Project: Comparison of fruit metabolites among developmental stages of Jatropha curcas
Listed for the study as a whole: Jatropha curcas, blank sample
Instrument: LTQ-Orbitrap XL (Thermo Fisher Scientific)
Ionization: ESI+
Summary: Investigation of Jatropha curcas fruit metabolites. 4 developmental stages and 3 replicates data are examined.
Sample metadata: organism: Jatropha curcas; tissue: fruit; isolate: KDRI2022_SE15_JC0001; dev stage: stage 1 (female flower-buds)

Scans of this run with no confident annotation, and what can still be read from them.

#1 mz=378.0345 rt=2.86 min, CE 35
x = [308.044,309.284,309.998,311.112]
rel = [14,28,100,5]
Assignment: Likely inorganic or metal-containing ion. A better scan would help confirm this. Estimated probability 0.78.

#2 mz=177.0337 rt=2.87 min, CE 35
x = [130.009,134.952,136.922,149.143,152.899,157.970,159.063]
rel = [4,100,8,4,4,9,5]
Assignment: Likely inorganic or metal-containing ion. A better scan would help confirm this. Estimated probability 0.78.

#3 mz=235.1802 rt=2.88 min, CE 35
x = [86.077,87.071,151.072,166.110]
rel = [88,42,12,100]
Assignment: Ion formula probably C14H23N2O+. A better scan would help confirm this. Some main peaks are unassigned, so the spectrum may be mixed.

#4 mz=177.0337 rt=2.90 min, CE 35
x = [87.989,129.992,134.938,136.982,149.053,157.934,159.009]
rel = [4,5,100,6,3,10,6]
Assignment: Likely inorganic or metal-containing ion. A better scan would help confirm this. Estimated probability 0.78.

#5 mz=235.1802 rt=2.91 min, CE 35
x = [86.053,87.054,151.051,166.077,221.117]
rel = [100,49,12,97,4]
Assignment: Ion formula probably C14H23N2O+. A better scan would help confirm this. Some main peaks are unassigned, so the spectrum may be mixed.

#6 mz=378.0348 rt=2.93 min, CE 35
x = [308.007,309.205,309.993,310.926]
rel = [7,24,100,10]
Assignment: Likely inorganic or metal-containing ion. A better scan would help confirm this. Estimated probability 0.78.

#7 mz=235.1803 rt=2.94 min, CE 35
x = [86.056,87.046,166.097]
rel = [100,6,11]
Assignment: Ion formula probably C14H23N2O+. A better scan would help confirm this. Some main peaks are unassigned, so the spectrum may be mixed.

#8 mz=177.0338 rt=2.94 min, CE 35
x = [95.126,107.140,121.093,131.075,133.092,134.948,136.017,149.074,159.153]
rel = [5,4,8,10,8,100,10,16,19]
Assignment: Likely inorganic or metal-containing ion. A better scan would help confirm this. Estimated probability 0.78.
